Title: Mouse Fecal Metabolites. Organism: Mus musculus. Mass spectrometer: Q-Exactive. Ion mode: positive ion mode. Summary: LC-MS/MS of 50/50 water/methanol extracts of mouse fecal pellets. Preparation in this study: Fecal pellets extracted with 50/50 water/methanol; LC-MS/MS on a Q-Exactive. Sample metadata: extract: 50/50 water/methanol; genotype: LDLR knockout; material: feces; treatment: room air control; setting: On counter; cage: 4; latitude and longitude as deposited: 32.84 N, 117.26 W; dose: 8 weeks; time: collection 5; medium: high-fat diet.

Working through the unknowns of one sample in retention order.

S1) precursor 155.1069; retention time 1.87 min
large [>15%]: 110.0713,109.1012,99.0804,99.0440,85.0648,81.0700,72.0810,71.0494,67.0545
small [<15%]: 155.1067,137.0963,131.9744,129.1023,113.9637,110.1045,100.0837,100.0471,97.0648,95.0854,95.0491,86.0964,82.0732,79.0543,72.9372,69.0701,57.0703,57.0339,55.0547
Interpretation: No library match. No formula scored well. Mass differences fit CH2O2 to 109.1012, C4H8 to 99.0440. Fragments with one fitting formula: 109.1012 C8H13+, 95.0854 C7H11+, 81.0700 C6H9+, 79.0543 C6H7+, 69.0701 C5H9+, 67.0545 C5H7+, 57.0339 C3H5O+, 55.0547 C4H7+.

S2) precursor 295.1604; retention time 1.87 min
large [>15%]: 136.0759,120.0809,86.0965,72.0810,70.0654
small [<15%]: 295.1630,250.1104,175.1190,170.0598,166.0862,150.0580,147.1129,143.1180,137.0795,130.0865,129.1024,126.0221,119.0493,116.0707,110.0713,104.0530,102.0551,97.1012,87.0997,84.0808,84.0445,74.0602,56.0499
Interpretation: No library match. Candidate ion formulas, none certain: C10H23N4O6+ 0.09. Fragments with one fitting formula: 120.0809 C8H10N+, 116.0707 C5H10NO2+, 86.0965 C5H12N+, 84.0808 C5H10N+, 84.0445 C4H6NO+, 74.0602 C3H8NO+, 72.0810 C4H10N+, 70.0654 C4H8N+. Possible markers: 120.0809 (phenylalanine immonium), 86.0965 (leucine or isoleucine immonium), 70.0654 (proline immonium).

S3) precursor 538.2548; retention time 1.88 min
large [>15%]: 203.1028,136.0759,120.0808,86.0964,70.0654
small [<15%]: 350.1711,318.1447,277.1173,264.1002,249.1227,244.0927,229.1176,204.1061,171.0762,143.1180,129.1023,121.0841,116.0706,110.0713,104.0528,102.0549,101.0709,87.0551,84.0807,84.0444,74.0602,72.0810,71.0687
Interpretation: Ion C24H36N5O9+, likely [M+H]+ of C24H35N5O9; structure open. Confidence 0.78.
Fragment ions: 350.1711 C17H24N3O5+ | 318.1447 C16H20N3O4+ | 277.1173 C14H17N2O4+ | 249.1227 C13H17N2O3+ | 244.0927 C9H14N3O5+ | 203.1028 C8H15N2O4+ | 171.0762 C7H11N2O3+ | 136.0759 C8H10NO+ | 129.1023 C6H13N2O+ | 120.0808 C8H10N+ | 116.0706 C5H10NO2+ | 110.0713 C5H8N3+ | 102.0549 C4H8NO2+ | 101.0709 C4H9N2O+ | 87.0551 C3H7N2O+ | 86.0964 C5H12N+ | 84.0444 C4H6NO+ | 72.0810 C4H10N+ | 70.0654 C4H8N+
Ranked candidates for C24H35N5O9 [M+H]+: CC(O)C(NC(=O)C(N)CO)C(=O)NC(Cc1ccccc1)C(=O)N1CCCC1C(=O)NC(CO)C(=O)O (in silico) 11% | other 89%

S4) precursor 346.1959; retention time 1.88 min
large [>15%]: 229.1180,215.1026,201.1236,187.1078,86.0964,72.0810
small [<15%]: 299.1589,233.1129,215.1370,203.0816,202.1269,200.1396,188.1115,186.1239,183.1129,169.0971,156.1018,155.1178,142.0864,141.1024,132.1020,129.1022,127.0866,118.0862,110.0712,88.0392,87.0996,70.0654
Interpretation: Tentatively Asp-Leu-Val, CC(C)CC(NC(=O)C(N)CC(=O)O)C(=O)NC(C(=O)O)C(C)C or a related isomer (C15H27N3O6, [M+H]+). Confidence 0.52.
Fragment ions: 299.1589 C14H23N2O5+ (CH5NO lost) | 233.1129 C9H17N2O5+ | 229.1180 C10H17N2O4+ | 215.1026 C9H15N2O4+ | 201.1236 C9H17N2O3+ | 200.1396 C9H18N3O2+ | 187.1078 C8H15N2O3+ | 186.1239 C8H16N3O2+ | 183.1129 C9H15N2O2+ | 169.0971 C8H13N2O2+ | 156.1018 C8H14NO2+ | 155.1178 C8H15N2O+ | 142.0864 C7H12NO2+ | 141.1024 C7H13N2O+ | 132.1020 C6H14NO2+ | 127.0866 C6H11N2O+ | 118.0862 C5H12NO2+ | 110.0712 C5H8N3+ | 88.0392 C3H6NO2+ | 86.0964 C5H12N+ | 72.0810 C4H10N+ | 70.0654 C4H8N+
Ranked candidates for C15H27N3O6 [M+H]+: Asp-Leu-Val, CC(C)CC(NC(=O)C(N)CC(=O)O)C(=O)NC(C(=O)O)C(C)C 8% | Asp-Ile-Val, CCC(C)C(NC(=O)C(N)CC(=O)O)C(=O)NC(C(=O)O)C(C)C 7% | other 85%

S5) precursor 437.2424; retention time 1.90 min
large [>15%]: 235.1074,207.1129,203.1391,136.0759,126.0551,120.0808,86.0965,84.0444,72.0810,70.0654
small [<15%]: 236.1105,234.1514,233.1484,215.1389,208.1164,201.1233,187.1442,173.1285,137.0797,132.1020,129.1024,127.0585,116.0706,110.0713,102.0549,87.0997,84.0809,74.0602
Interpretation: Ion formula probably C21H33N4O6+. Confidence 0.52.
Fragment ions: 235.1074 C12H15N2O3+ | 233.1484 C10H21N2O4+ | 207.1129 C11H15N2O2+ | 203.1391 C9H19N2O3+ | 187.1442 C9H19N2O2+ | 173.1285 C8H17N2O2+ | 136.0759 C8H10NO+ | 129.1024 C6H13N2O+ | 126.0551 C6H8NO2+ | 120.0808 C8H10N+ | 116.0706 C5H10NO2+ | 110.0713 C5H8N3+ | 102.0549 C4H8NO2+ | 86.0965 C5H12N+ | 84.0809 C5H10N+ | 84.0444 C4H6NO+ | 74.0602 C3H8NO+ | 72.0810 C4H10N+ | 70.0654 C4H8N+

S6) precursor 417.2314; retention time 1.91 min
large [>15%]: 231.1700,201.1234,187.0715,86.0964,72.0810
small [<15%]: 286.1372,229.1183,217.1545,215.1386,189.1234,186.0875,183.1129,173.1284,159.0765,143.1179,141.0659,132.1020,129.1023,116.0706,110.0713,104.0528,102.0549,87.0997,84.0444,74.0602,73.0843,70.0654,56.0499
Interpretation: Ion C18H33N4O7+, likely [M+H]+ of C18H32N4O7; structure open. This scan alone may not settle the call. Confidence 0.88.
Fragment ions: 231.1700 C11H23N2O3+ | 229.1183 C10H17N2O4+ | 217.1545 C10H21N2O3+ | 201.1234 C9H17N2O3+ | 187.0715 C7H11N2O4+ | 186.0875 C7H12N3O3+ | 183.1129 C9H15N2O2+ | 173.1284 C8H17N2O2+ | 159.0765 C6H11N2O3+ | 143.1179 C7H15N2O+ | 141.0659 C6H9N2O2+ | 132.1020 C6H14NO2+ | 129.1023 C6H13N2O+ | 110.0713 C5H8N3+ | 102.0549 C4H8NO2+ | 86.0964 C5H12N+ | 84.0444 C4H6NO+ | 74.0602 C3H8NO+ | 72.0810 C4H10N+ | 70.0654 C4H8N+

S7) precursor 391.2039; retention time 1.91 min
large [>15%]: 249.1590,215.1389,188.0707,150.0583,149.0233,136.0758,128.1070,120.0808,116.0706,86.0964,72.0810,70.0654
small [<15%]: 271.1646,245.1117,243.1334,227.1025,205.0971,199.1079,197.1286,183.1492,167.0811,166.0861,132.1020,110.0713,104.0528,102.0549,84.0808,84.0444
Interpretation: Ion formula probably C17H31N2O8+. This scan alone may not settle the call. Confidence 0.72.
Fragment ions: 271.1646 C13H23N2O4+ | 249.1590 C14H21N2O2+ | 245.1117 C10H17N2O5+ | 243.1334 C11H19N2O4+ | 227.1025 C10H15N2O4+ | 215.1389 C10H19N2O3+ | 205.0971 C11H13N2O2+ | 199.1079 C9H15N2O3+ | 197.1286 C10H17N2O2+ | 188.0707 C11H10NO2+ | 183.1492 C10H19N2O+ | 167.0811 C8H11N2O2+ | 166.0861 C9H12NO2+ | 149.0233 C8H5O3+ | 136.0758 C8H10NO+ | 132.1020 C6H14NO2+ | 128.1070 C7H14NO+ | 120.0808 C8H10N+ | 116.0706 C5H10NO2+ | 102.0549 C4H8NO2+ | 86.0964 C5H12N+ | 84.0808 C5H10N+ | 84.0444 C4H6NO+ | 72.0810 C4H10N+ | 70.0654 C4H8N+

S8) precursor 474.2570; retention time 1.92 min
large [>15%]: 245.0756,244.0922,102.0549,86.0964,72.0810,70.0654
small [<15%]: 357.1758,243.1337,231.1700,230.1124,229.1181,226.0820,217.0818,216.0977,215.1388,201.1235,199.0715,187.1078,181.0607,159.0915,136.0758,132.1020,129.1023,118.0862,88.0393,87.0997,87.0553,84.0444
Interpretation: Ion C20H36N5O8+, likely [M+H]+ of C20H35N5O8; structure open. This scan alone may not settle the call. Confidence 0.90.
Fragment ions: 357.1758 C15H25N4O6+ | 244.0922 C9H14N3O5+ | 243.1337 C11H19N2O4+ | 231.1700 C11H23N2O3+ | 230.1124 C9H16N3O4+ | 229.1181 C10H17N2O4+ | 226.0820 C9H12N3O4+ | 217.0818 C8H13N2O5+ | 216.0977 C8H14N3O4+ | 215.1388 C10H19N2O3+ | 201.1235 C9H17N2O3+ | 199.0715 C8H11N2O4+ | 187.1078 C8H15N2O3+ | 181.0607 C8H9N2O3+ | 159.0915 C10H11N2+ | 136.0758 C8H10NO+ | 132.1020 C6H14NO2+ | 129.1023 C6H13N2O+ | 118.0862 C5H12NO2+ | 102.0549 C4H8NO2+ | 88.0393 C3H6NO2+ | 87.0553 C3H7N2O+ | 86.0964 C5H12N+ | 84.0444 C4H6NO+ | 72.0810 C4H10N+ | 70.0654 C4H8N+

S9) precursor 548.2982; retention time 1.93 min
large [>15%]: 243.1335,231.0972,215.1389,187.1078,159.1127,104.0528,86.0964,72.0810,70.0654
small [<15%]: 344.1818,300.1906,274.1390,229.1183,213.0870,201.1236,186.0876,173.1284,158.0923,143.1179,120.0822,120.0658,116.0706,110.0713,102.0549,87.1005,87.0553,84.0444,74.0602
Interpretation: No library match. No formula scored well. Fragments with one fitting formula: 120.0658 C4H10NO3+, 116.0706 C5H10NO2+, 102.0549 C4H8NO2+, 87.0553 C3H7N2O+, 86.0964 C5H12N+, 84.0444 C4H6NO+, 74.0602 C3H8NO+, 72.0810 C4H10N+, 70.0654 C4H8N+. Possible markers: 86.0964 (leucine or isoleucine immonium), 70.0654 (proline immonium).

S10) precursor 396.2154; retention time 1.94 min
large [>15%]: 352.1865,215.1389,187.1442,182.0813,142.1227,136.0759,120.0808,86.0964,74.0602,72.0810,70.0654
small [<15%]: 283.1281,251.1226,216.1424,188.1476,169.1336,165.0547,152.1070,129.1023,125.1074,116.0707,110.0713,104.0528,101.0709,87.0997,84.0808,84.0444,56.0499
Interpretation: Ion C19H30N3O6+, likely [M+H]+ of C19H29N3O6; structure open. Likely class: Polypeptides. Confidence 0.99.
Fragment ions: 352.1865 C17H26N3O5+ (C2H4O lost) | 283.1281 C13H19N2O5+ | 251.1226 C9H19N2O6+ | 215.1389 C10H19N2O3+ | 187.1442 C9H19N2O2+ | 182.0813 C9H12NO3+ | 169.1336 C9H17N2O+ | 165.0547 C9H9O3+ | 152.1070 C9H14NO+ | 142.1227 C8H16NO+ | 136.0759 C8H10NO+ | 129.1023 C6H13N2O+ | 125.1074 C7H13N2+ | 120.0808 C8H10N+ | 116.0707 C5H10NO2+ | 110.0713 C5H8N3+ | 101.0709 C4H9N2O+ | 86.0964 C5H12N+ | 84.0808 C5H10N+ | 84.0444 C4H6NO+ | 74.0602 C3H8NO+ | 72.0810 C4H10N+ | 70.0654 C4H8N+ | 56.0499 C3H6N+
Ranked candidates for C19H29N3O6 [M+H]+: Leu-Thr-Tyr, CC(C)CC(N)C(=O)NC(C(=O)NC(Cc1ccc(O)cc1)C(=O)O)C(C)O 5% | Thr-Ile-Tyr, CCC(C)C(NC(=O)C(N)C(C)O)C(=O)NC(Cc1ccc(O)cc1)C(=O)O 3% | Ile-Thr-Tyr, CCC(C)C(N)C(=O)NC(C(=O)NC(Cc1ccc(O)cc1)C(=O)O)C(C)O 3% | other 89%

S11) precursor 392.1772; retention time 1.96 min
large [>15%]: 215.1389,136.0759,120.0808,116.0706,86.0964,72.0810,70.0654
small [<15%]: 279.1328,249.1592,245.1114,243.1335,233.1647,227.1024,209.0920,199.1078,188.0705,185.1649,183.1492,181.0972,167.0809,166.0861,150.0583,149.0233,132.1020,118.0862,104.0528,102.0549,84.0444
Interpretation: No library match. No formula scored well. Fragments with one fitting formula: 120.0808 C8H10N+, 118.0862 C5H12NO2+, 116.0706 C5H10NO2+, 102.0549 C4H8NO2+, 86.0964 C5H12N+, 84.0444 C4H6NO+, 72.0810 C4H10N+, 70.0654 C4H8N+. Possible markers: 120.0808 (phenylalanine immonium), 86.0964 (leucine or isoleucine immonium), 70.0654 (proline immonium).

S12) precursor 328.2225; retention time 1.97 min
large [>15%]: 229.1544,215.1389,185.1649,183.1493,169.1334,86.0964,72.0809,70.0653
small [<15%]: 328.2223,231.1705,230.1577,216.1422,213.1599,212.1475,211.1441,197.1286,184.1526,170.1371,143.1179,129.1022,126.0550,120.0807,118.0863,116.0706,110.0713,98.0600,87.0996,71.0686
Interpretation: Tentatively CCC(C)C(NC(=O)C1CCCN1C(=O)C(N)C(C)C)C(=O)O or a related isomer (C16H29N3O4, [M+H]+). Likely class: Carboxylic acids and derivatives. Confidence 0.52.
Fragment ions: 328.2223 C16H30N3O4+ precursor | 229.1544 C11H21N2O3+ (C5H9NO lost) | 215.1389 C10H19N2O3+ | 213.1599 C11H21N2O2+ | 211.1441 C11H19N2O2+ | 197.1286 C10H17N2O2+ | 185.1649 C10H21N2O+ | 183.1493 C10H19N2O+ | 169.1334 C9H17N2O+ | 116.0706 C5H10NO2+ | 86.0964 C5H12N+ | 72.0809 C4H10N+ | 70.0653 C4H8N+
Ranked candidates for C16H29N3O4 [M+H]+: Ile-Pro-Val, CCC(C)C(N)C(=O)N1CCCC1C(=O)NC(C(=O)O)C(C)C 28% | Leu-Pro-Val, CC(C)CC(N)C(=O)N1CCCC1C(=O)NC(C(=O)O)C(C)C 10% | CCC(C)C(NC(=O)C1CCCN1C(=O)C(N)C(C)C)C(=O)O 3% | other 59%

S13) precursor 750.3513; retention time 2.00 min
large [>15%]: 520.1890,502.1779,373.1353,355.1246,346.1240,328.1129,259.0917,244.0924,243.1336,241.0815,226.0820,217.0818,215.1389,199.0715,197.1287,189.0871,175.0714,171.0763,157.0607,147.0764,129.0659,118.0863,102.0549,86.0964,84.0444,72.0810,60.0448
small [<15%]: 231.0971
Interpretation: Ion C30H52N7O15+, likely [M+H]+ of C30H51N7O15; structure open. Likely class: Carboxylic acids and derivatives. Confidence 0.89.
Fragment ions: 520.1890 C19H30N5O12+ | 259.0917 C10H15N2O6+ | 231.0971 C9H15N2O5+ | 215.1389 C10H19N2O3+ | 197.1287 C10H17N2O2+ | 171.0763 C7H11N2O3+ | 157.0607 C6H9N2O3+ | 147.0764 C5H11N2O3+ | 129.0659 C5H9N2O2+ | 118.0863 C5H12NO2+ | 102.0549 C4H8NO2+ | 86.0964 C5H12N+ | 84.0444 C4H6NO+ | 72.0810 C4H10N+ | 60.0448 C2H6NO+
Ranked candidates for C30H51N7O15 [M+H]+: CC(C)CC(NC(=O)C(CCC(=O)O)NC(=O)C(CCC(=O)O)NC(=O)C(CO)NC(=O)C(CO)NC(=O)C(N)CO)C(=O)NC(C(=O)O)C(C)C (in silico) 11% | other 89%

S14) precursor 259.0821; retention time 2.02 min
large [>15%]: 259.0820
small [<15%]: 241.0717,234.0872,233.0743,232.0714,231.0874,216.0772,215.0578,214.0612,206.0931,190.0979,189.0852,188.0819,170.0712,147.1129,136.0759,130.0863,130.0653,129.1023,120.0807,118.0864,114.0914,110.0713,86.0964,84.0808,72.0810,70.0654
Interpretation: Ion C12H11N4O3+, likely [M+H]+ of C12H10N4O3; structure open. Likely class: Pteridines and derivatives. Confidence 0.85.
Fragment ions: 259.0820 C12H11N4O3+ precursor | 232.0714 C11H10N3O3+ (HCN lost) | 231.0874 C11H11N4O2+ (CO lost) | 216.0772 C11H10N3O2+ (HNCO lost) | 214.0612 C11H8N3O2+ (CH3NO lost) | 188.0819 C10H10N3O+ (C2HNO2 lost) | 170.0712 C10H8N3+ (C2H3NO3 lost) | 130.0653 C9H8N+
Ranked candidates for C12H10N4O3 [M+H]+: 11-hydroxylumichrome, Cc1cc2nc3[nH]c(=O)[nH]c(=O)c3nc2cc1CO 17% | 8-methoxy-7-methyl-1H-benzo[g]pteridine-2,4-dione, COc1cc2nc3[nH]c(=O)[nH]c(=O)c3nc2cc1C 4% | 8-(hydroxymethyl)-7-methyl-1H-benzo[g]pteridine-2,4-dione, Cc1cc2nc3c(=O)[nH]c(=O)nc-3[nH]c2cc1CO (in silico) 3% | other 76%

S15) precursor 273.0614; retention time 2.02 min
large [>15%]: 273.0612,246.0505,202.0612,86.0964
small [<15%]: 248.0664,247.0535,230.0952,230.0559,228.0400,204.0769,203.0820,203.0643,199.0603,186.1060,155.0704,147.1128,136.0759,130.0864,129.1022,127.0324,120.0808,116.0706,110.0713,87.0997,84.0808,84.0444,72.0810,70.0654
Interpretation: Ion C12H9N4O4+, likely [M+H]+ of C12H8N4O4; structure open.

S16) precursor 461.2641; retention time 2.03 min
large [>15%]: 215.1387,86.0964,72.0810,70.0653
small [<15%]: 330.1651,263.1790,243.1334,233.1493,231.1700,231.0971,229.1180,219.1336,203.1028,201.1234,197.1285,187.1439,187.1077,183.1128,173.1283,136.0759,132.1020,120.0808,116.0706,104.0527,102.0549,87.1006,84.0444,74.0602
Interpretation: Ion C20H37N4O8+, likely [M+H]+ of C20H36N4O8; structure open. This scan alone may not settle the call. Confidence 0.76.
Fragment ions: 243.1334 C11H19N2O4+ | 233.1493 C10H21N2O4+ | 231.1700 C11H23N2O3+ | 231.0971 C9H15N2O5+ | 229.1180 C10H17N2O4+ | 219.1336 C9H19N2O4+ | 215.1387 C10H19N2O3+ | 203.1028 C8H15N2O4+ | 201.1234 C9H17N2O3+ | 187.1439 C9H19N2O2+ | 187.1077 C8H15N2O3+ | 173.1283 C8H17N2O2+ | 136.0759 C8H10NO+ | 132.1020 C6H14NO2+ | 116.0706 C5H10NO2+ | 102.0549 C4H8NO2+ | 86.0964 C5H12N+ | 84.0444 C4H6NO+ | 74.0602 C3H8NO+ | 72.0810 C4H10N+ | 70.0653 C4H8N+

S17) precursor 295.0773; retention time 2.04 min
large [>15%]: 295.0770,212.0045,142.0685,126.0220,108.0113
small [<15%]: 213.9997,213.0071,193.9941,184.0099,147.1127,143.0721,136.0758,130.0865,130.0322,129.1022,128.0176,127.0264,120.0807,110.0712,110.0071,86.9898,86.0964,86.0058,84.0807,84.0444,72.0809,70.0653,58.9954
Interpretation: Ion C10H19N2O4S2+, likely [M+H]+ of C10H18N2O4S2; structure open. Likely class: Carboxylic acids and derivatives. Confidence 0.81.
Fragment ions: 295.0770 C10H19N2O4S2+ precursor | 213.9997 C8H8NO2S2+ (C2H11NO2 lost) | 212.0045 C5H10NO4S2+ (C5H9N lost) | 193.9941 C5H8NO3S2+ | 142.0685 C7H12NS+ | 136.0758 C8H10NO+ | 126.0220 C2H8NO3S+ | 120.0807 C8H10N+ | 108.0113 C2H6NO2S+ | 86.9898 C3H3OS+ | 86.0964 C5H12N+ | 86.0058 C3H4NS+ | 84.0807 C5H10N+ | 72.0809 C4H10N+ | 70.0653 C4H8N+ | 58.9954 C2H3S+
Ranked candidates for C10H18N2O4S2 [M+H]+: CCC(C)C1=NC(C(=O)NCCS(=O)(=O)O)CS1 48% | other 52%

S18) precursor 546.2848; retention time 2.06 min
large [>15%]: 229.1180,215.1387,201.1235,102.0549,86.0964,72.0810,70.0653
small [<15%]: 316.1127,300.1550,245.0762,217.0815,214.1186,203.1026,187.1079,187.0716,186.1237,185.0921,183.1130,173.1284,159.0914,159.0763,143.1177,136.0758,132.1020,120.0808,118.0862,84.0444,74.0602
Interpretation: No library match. No formula scored well. Fragments with one fitting formula: 159.0914 C10H11N2+, 120.0808 C8H10N+, 118.0862 C5H12NO2+, 102.0549 C4H8NO2+, 86.0964 C5H12N+, 84.0444 C4H6NO+, 74.0602 C3H8NO+, 72.0810 C4H10N+, 70.0653 C4H8N+. Possible markers: 86.0964 (leucine or isoleucine immonium), 70.0653 (proline immonium).

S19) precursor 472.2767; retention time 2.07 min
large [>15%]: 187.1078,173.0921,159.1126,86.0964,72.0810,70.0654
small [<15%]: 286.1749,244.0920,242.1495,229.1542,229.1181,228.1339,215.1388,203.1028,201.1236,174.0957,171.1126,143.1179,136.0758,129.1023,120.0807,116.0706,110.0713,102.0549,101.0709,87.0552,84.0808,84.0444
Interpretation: Ion formula probably C21H38N5O7+. This ion alone may not settle the call. Confidence 0.59.
Fragment ions: 286.1749 C13H24N3O4+ | 244.0920 C9H14N3O5+ | 242.1495 C11H20N3O3+ | 229.1542 C11H21N2O3+ | 229.1181 C10H17N2O4+ | 228.1339 C10H18N3O3+ | 215.1388 C10H19N2O3+ | 203.1028 C8H15N2O4+ | 201.1236 C9H17N2O3+ | 187.1078 C8H15N2O3+ | 173.0921 C7H13N2O3+ | 171.1126 C8H15N2O2+ | 159.1126 C7H15N2O2+ | 143.1179 C7H15N2O+ | 136.0758 C8H10NO+ | 129.1023 C6H13N2O+ | 120.0807 C8H10N+ | 110.0713 C5H8N3+ | 102.0549 C4H8NO2+ | 101.0709 C4H9N2O+ | 87.0552 C3H7N2O+ | 86.0964 C5H12N+ | 84.0808 C5H10N+ | 84.0444 C4H6NO+ | 72.0810 C4H10N+ | 70.0654 C4H8N+
